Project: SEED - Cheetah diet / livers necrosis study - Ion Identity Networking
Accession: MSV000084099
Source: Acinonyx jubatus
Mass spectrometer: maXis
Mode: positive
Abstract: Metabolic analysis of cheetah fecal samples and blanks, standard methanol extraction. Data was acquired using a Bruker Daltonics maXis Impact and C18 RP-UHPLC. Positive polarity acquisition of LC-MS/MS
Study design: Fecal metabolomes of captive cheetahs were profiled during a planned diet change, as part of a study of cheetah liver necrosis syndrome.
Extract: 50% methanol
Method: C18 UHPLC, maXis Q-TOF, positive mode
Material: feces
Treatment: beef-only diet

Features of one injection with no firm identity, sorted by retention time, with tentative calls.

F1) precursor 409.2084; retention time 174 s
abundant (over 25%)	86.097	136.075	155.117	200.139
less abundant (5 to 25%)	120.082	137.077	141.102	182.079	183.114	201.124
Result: [M+H]+ of C19H28N4O6; a weak lead is Asn-Tyr-Leu, CC(C)CC(NC(=O)C(Cc1ccc(O)cc1)NC(=O)C(N)CC(N)=O)C(=O)O or something close to it.
Peaks: 86.097 = C5H12N+ | 136.075 = C8H10NO+ | 141.102 = C7H13N2O+ | 155.117 = C8H15N2O+ | 200.139 = C9H18N3O2+ | 201.124 = C9H17N2O3+

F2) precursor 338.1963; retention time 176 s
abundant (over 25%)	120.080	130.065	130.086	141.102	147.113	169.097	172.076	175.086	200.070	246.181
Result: Fragments with one fitting formula: 147.113 C6H15N2O2+, 130.065 C9H8N+, 120.080 C8H10N+. Commonly read as 130.065 (indole methylene), 120.080 (phenylalanine immonium), though other structures fit. Formula: undetermined. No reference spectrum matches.

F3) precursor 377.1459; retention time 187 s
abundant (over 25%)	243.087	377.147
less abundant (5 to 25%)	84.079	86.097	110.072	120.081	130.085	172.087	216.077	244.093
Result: [M+H]+ of C17H20N4O6, probably Riboflavin, Cc1cc2nc3c(=O)[nH]c(=O)nc-3n(CC(O)C(O)C(O)CO)c2cc1C. Class: Pteridines and derivatives.
Peaks: 86.097 = C5H12N+ | 120.081 = C8H10N+ | 172.087 = C10H10N3+ | 216.077 = C11H10N3O2+ | 243.087 = C12H11N4O2+ (piece *n1c2nc(=O)[nH]c(=O)c-2nc2cc(C)c(C)cc21) | 377.147 = precursor
Possible structures for C17H20N4O6 [M+H]+ (probability): Riboflavin, Cc1cc2nc3c(=O)[nH]c(=O)nc-3n(CC(O)C(O)C(O)CO)c2cc1C: 0.90 | not listed: 0.10

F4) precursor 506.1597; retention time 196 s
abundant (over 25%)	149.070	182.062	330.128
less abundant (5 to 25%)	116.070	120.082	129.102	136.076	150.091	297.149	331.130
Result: C23H28N3O8S+; most likely C23H27N3O8S as [M+H]+. No structure assigned. Class: Benzimidazoles.
Peaks: 116.070 = C5H10NO2+ | 129.102 = C6H13N2O+ | 136.076 = C8H10NO+ | 149.070 = C8H9N2O+ | 150.091 = C9H12NO+ | 182.062 = C9H12NOS+

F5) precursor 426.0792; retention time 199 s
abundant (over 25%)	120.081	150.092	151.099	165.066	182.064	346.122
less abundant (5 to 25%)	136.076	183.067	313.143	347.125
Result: C17H20N3O6S2+; most likely C17H19N3O6S2 as [M+H]+. No structure assigned.
Peaks: 120.081 = C8H10N+ | 136.076 = C8H10NO+ | 150.092 = C9H12NO+ | 151.099 = C9H13NO+• | 165.066 = C8H9N2O2+ | 182.064 = C9H12NOS+ | 313.143 = C17H19N3O3+• | 346.122 = C17H20N3O3S+ loss of SO3

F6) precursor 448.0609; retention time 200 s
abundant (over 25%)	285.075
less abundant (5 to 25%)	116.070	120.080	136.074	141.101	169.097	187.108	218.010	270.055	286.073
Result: C17H19N3NaO6S2+; most likely C17H19N3O6S2 as [M+Na]+. No structure assigned. This scan alone may not settle the call.
Peaks: 116.070 = C5H10NO2+ | 120.080 = C8H10N+ | 136.074 = C6H11NNaO+ | 169.097 = C8H13N2O2+ | 187.108 = C8H15N2O3+ | 286.073 = C12H16NO5S+

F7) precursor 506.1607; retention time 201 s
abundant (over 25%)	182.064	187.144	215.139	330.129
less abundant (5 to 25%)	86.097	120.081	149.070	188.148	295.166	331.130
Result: Ion formula probably C23H28N3O8S+.
Peaks: 86.097 = C5H12N+ | 120.081 = C8H10N+ | 149.070 = C8H9N2O+ | 182.064 = C9H12NOS+ | 187.144 = C9H19N2O2+ | 215.139 = C10H19N2O3+ | 295.166 = C15H23N2O4+ | 330.129 = C13H20N3O7+

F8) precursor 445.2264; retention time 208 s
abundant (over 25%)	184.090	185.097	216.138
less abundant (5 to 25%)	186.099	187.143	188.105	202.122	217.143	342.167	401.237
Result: Losses from the precursor: CO2 to 401.237. Formula: undetermined. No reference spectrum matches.

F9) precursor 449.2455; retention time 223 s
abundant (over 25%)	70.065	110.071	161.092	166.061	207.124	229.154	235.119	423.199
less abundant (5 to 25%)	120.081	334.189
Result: Likely magnesium adduct ion: MgC17H37N4O8+.

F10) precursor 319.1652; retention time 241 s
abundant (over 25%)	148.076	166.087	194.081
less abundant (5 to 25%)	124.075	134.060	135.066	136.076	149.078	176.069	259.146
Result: Ion formula probably C17H23N2O4+. The call may need more than this one scan.
Peaks: 124.075 = C7H10NO+ | 134.060 = C8H8NO+ | 135.066 = C5H11O4+ | 136.076 = C8H10NO+ | 148.076 = C9H10NO+ | 194.081 = C10H12NO3+

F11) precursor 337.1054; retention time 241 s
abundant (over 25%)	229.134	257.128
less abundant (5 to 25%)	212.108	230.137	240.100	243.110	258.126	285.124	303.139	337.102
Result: Reads as siloxane background ion. This scan alone may not settle the call.

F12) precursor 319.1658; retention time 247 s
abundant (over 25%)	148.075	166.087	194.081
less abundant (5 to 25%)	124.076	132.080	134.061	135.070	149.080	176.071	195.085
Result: C17H23N2O4+; most likely C17H22N2O4 as [M+H]+. No structure assigned.
Peaks: 124.076 = C7H10NO+ | 132.080 = C9H10N+ | 134.061 = C8H8NO+ | 148.075 = C9H10NO+ | 176.071 = C10H10NO2+ | 194.081 = C10H12NO3+

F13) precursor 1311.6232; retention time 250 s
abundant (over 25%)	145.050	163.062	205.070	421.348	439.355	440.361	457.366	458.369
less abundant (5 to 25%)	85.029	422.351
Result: Composition C61H99O30+; not identified further.

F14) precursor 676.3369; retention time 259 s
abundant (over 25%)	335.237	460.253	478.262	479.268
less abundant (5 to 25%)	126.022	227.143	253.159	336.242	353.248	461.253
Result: C32H54NO12S+; most likely C32H53NO12S as [M+H]+. No structure assigned. Class: Steroids and steroid derivatives.
Peaks: 126.022 = C2H8NO3S+ | 227.143 = C16H19O+ | 253.159 = C18H21O+ | 335.237 = C24H31O+ | 353.248 = C24H33O2+ | 460.253 = C22H38NO9+ | 461.253 = C26H37O7+ | 478.262 = C26H40NO5S+

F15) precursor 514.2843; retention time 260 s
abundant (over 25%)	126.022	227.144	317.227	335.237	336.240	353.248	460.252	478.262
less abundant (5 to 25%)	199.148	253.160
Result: [M+H]+ of C26H43NO7S, probably 7-oxo-taurodeoxycholate, CC(CCC(=O)NCCS(=O)(=O)O)C1CCC2C3C(=O)CC4CC(O)CCC4(C)C3CC(O)C12C.
Peaks: 126.022 = C2H8NO3S+ | 199.148 = C15H19+ | 227.144 = C16H19O+ | 253.160 = C18H21O+ | 317.227 = C24H29+ | 335.237 = C24H31O+ | 353.248 = C24H33O2+ | 460.252 = C26H38NO4S+ loss of 3 H2O | 478.262 = C26H40NO5S+ loss of 2 H2O
Possible structures for C26H43NO7S [M+H]+ (probability): 7-oxo-taurodeoxycholate, CC(CCC(=O)NCCS(=O)(=O)O)C1CCC2C3C(=O)CC4CC(O)CCC4(C)C3CC(O)C12C: 0.70 | not listed: 0.30

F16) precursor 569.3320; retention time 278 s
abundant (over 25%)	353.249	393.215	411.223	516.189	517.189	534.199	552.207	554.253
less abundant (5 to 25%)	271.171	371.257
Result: Ion formula probably C30H49O10+. Some main peaks are unassigned, so the spectrum may be mixed.

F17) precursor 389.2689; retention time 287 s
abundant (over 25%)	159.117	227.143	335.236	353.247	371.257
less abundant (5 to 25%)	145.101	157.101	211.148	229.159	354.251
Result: [M+H-H2O]+ of C24H38O5; best candidate, uncertain: 7-Ketodeoxycholic acid, CC(CCC(=O)O)C1CCC2C3C(=O)CC4CC(O)CCC4(C)C3CC(O)C12C. Class: Steroids and steroid derivatives.
Peaks: 145.101 = C11H13+ | 157.101 = C12H13+ | 159.117 = C12H15+ | 211.148 = C16H19+ | 227.143 = C16H19O+ | 229.159 = C16H21O+ | 335.236 = C24H31O+ loss of 3 H2O | 353.247 = C24H33O2+ loss of 2 H2O | 371.257 = C24H35O3+ loss of H2O
Possible structures (probability): 7-Ketodeoxycholic acid, CC(CCC(=O)O)C1CCC2C3C(=O)CC4CC(O)CCC4(C)C3CC(O)C12C as [M+H-H2O]+: 0.68 | CC(CCC(=O)O)C1CCC2C3=CCC4CC(O)CCC4(C)C3=CC(O)C21C as [M+H]+: 0.04 | not listed: 0.28

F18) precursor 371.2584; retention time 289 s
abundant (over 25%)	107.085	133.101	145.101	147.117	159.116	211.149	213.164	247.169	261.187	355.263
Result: Composition C24H35O3+; not identified further. Class: Steroids and steroid derivatives.
Peaks: 107.085 = C8H11+ | 133.101 = C10H13+ | 145.101 = C11H13+ | 147.117 = C11H15+ | 159.116 = C12H15+ | 213.164 = C16H21+ | 247.169 = C16H23O2+

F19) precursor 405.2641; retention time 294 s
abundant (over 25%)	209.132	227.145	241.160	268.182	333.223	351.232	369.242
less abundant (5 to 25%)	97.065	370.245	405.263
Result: [M+H]+ of C24H36O5; a weak lead is 7alpha,12alpha-dihydroxy-3-oxochol-4-en-24-oate, CC(CCC(=O)O)C1CCC2C3C(O)CC4=CC(=O)CCC4(C)C3CC(O)C12C or something close to it. Class: Steroids and steroid derivatives.
Peaks: 97.065 = C6H9O+ | 209.132 = C16H17+ | 268.182 = C19H24O+• | 351.232 = C24H31O2+ loss of 3 H2O | 369.242 = C24H33O3+ loss of 2 H2O | 405.263 = precursor
Possible structures for C24H36O5 [M+H]+ (probability): 7alpha,12alpha-dihydroxy-3-oxochol-4-en-24-oate, CC(CCC(=O)O)C1CCC2C3C(O)CC4=CC(=O)CCC4(C)C3CC(O)C12C: 0.36 | 3alpha,12alpha-Dihydroxy-6-oxo-5beta-chol-7-en-24-oic Acid, CC(CCC(=O)O)C1CCC2C3=CC(=O)C4CC(O)CCC4(C)C3CC(O)C21C: 0.12 | not listed: 0.52

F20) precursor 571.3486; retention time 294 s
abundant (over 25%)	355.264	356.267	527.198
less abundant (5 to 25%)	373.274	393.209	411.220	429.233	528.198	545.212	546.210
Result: Composition C30H51O10+; not identified further. This scan alone may not settle the call. Some main peaks are unassigned, so the spectrum may be mixed.

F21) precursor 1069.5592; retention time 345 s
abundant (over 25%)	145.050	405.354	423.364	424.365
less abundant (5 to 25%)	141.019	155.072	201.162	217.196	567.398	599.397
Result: Ion formula probably C54H85O21+. Another ion of the same compound would help confirm this.

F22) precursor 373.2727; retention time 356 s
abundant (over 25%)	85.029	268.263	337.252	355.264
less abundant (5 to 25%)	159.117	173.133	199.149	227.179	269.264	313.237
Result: Ion formula probably C24H37O3+. Class: Steroids and steroid derivatives.
Peaks: 85.029 = C4H5O2+ | 159.117 = C12H15+ | 173.133 = C13H17+ | 199.149 = C15H19+ | 227.179 = C17H23+ | 337.252 = C24H33O+ loss of 2 H2O | 355.264 = C24H35O2+ loss of H2O

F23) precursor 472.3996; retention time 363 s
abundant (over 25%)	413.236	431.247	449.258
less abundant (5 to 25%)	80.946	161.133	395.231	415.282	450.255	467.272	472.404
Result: Ion formula probably C27H54NO5+. This scan alone may not settle the call. Some main peaks are unassigned, so the spectrum may be mixed.

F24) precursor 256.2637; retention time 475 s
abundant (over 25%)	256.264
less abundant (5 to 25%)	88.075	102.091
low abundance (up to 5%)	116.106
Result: Likely Palmitamide, CCCCCCCCCCCCCCCC(N)=O or a close isomer (C16H33NO, [M+H]+). Class: Fatty Acyls.
Peaks: 88.075 = C4H10NO+ | 102.091 = C5H12NO+ | 256.264 = precursor
Possible structures for C16H33NO [M+H]+ (probability): Palmitamide, CCCCCCCCCCCCCCCC(N)=O: 0.77 | not listed: 0.23

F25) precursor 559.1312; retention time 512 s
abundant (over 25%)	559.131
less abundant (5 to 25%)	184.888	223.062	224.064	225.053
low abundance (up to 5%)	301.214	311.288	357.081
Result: Reads as siloxane background ion. This scan alone may not settle the call.

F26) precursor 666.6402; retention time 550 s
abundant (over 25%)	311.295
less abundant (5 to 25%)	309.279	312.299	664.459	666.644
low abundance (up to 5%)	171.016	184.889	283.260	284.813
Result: Formula candidates: C42H84NO4+ (score 0.80, explains 48%). Under C42H84NO4+: main product ions: 311.295 C20H39O2+, 309.279 C20H37O2+. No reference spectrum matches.

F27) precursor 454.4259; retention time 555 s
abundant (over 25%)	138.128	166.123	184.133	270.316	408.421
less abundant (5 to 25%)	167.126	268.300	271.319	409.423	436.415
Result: [M+H]+ of C28H55NO3; a weak lead is 10-(octadecylamino)-10-oxodecanoic acid, CCCCCCCCCCCCCCCCCCNC(=O)CCCCCCCCC(=O)O or something close to it. Class: Fatty Acyls.
Peaks: 138.128 = C9H16N+ | 166.123 = C10H16NO+ | 184.133 = C10H18NO2+ | 268.300 = C18H38N+ | 270.316 = C18H40N+ | 408.421 = C27H54NO+ loss of CH2O2 | 436.415 = C28H54NO2+ loss of H2O
Possible structures for C28H55NO3 [M+H]+ (probability): 10-(octadecylamino)-10-oxodecanoic acid, CCCCCCCCCCCCCCCCCCNC(=O)CCCCCCCCC(=O)O: 0.69 | not listed: 0.31

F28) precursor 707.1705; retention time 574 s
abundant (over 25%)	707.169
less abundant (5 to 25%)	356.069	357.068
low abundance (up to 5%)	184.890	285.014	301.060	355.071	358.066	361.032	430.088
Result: Reads as siloxane background ion. This scan alone may not settle the call.

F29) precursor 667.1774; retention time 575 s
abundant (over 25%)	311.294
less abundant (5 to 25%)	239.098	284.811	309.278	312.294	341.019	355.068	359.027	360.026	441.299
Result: Reads as siloxane background ion.

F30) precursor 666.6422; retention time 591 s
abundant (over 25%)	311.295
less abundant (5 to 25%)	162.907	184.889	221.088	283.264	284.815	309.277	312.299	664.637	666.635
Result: Formula candidates: C42H84NO4+ (score 0.19, explains 34%). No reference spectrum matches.

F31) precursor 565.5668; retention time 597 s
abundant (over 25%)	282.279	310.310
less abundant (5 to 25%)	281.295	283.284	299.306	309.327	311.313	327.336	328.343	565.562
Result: Likely N-[2-(hexadecanoylamino)ethyl]octadecanamide, CCCCCCCCCCCCCCCCCC(=O)NCCNC(=O)CCCCCCCCCCCCCCC or a close isomer (C36H72N2O2, [M+H]+).
Peaks: 281.295 = C18H37N2+ | 282.279 = C18H36NO+ | 299.306 = C18H39N2O+ | 309.327 = C20H41N2+ | 310.310 = C20H40NO+ | 327.336 = C20H43N2O+ | 565.562 = precursor
Possible structures for C36H72N2O2 [M+H]+ (probability): N-[2-(hexadecanoylamino)ethyl]octadecanamide, CCCCCCCCCCCCCCCCCC(=O)NCCNC(=O)CCCCCCCCCCCCCCC: 0.73 | not listed: 0.27

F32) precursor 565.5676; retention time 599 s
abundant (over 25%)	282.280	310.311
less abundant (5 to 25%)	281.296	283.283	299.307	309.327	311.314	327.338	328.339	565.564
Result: Likely N-[2-(hexadecanoylamino)ethyl]octadecanamide, CCCCCCCCCCCCCCCCCC(=O)NCCNC(=O)CCCCCCCCCCCCCCC or a close isomer (C36H72N2O2, [M+H]+). Class: Fatty Acyls.
Peaks: 281.296 = C18H37N2+ | 282.280 = C18H36NO+ | 309.327 = C20H41N2+ | 310.311 = C20H40NO+ | 327.338 = C20H43N2O+ | 565.564 = precursor
Possible structures for C36H72N2O2 [M+H]+ (probability): N-[2-(hexadecanoylamino)ethyl]octadecanamide, CCCCCCCCCCCCCCCCCC(=O)NCCNC(=O)CCCCCCCCCCCCCCC: 0.73 | not listed: 0.27

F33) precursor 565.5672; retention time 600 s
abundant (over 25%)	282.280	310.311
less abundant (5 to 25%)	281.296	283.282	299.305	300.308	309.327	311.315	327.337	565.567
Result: Likely N-[2-(hexadecanoylamino)ethyl]octadecanamide, CCCCCCCCCCCCCCCCCC(=O)NCCNC(=O)CCCCCCCCCCCCCCC or a close isomer (C36H72N2O2, [M+H]+). Class: Fatty Acyls.
Peaks: 281.296 = C18H37N2+ | 282.280 = C18H36NO+ | 299.305 = C18H39N2O+ | 309.327 = C20H41N2+ | 310.311 = C20H40NO+ | 327.337 = C20H43N2O+ | 565.567 = precursor
Possible structures for C36H72N2O2 [M+H]+ (probability): N-[2-(hexadecanoylamino)ethyl]octadecanamide, CCCCCCCCCCCCCCCCCC(=O)NCCNC(=O)CCCCCCCCCCCCCCC: 0.73 | not listed: 0.27

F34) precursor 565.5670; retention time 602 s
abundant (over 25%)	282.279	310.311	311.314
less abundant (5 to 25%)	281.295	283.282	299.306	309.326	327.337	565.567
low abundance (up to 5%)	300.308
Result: Likely N-[2-(hexadecanoylamino)ethyl]octadecanamide, CCCCCCCCCCCCCCCCCC(=O)NCCNC(=O)CCCCCCCCCCCCCCC or a close isomer (C36H72N2O2, [M+H]+). Class: Fatty Acyls.
Peaks: 281.295 = C18H37N2+ | 282.279 = C18H36NO+ | 299.306 = C18H39N2O+ | 309.326 = C20H41N2+ | 310.311 = C20H40NO+ | 327.337 = C20H43N2O+ | 565.567 = precursor
Possible structures for C36H72N2O2 [M+H]+ (probability): N-[2-(hexadecanoylamino)ethyl]octadecanamide, CCCCCCCCCCCCCCCCCC(=O)NCCNC(=O)CCCCCCCCCCCCCCC: 0.73 | not listed: 0.27
